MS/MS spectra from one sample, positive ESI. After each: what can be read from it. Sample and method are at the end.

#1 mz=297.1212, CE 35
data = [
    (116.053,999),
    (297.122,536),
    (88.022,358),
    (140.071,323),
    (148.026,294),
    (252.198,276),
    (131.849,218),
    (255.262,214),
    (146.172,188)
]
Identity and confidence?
Composition C12H22KN2O4+; not identified further. Another ion of the same compound would help confirm this. Much of the strong signal is not assigned to this ion. The spectrum may be mixed. Elutes at 4.1 min.

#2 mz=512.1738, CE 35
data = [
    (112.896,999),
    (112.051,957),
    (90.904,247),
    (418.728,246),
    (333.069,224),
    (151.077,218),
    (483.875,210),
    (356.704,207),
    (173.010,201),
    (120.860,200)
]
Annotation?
No confident match or formula. The spectrum may be mixed. Elutes at 4.2 min.

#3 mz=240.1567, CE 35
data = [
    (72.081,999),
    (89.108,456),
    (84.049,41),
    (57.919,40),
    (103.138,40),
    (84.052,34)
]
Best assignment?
No annotation. Elutes at 4.0 min.

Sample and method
Organism: Vibrio cholerae
Instrument: Thermo Fusion Orbitrap
Material: bacterial cells
Strain: N16961 background
Method: hilic pos
Sample: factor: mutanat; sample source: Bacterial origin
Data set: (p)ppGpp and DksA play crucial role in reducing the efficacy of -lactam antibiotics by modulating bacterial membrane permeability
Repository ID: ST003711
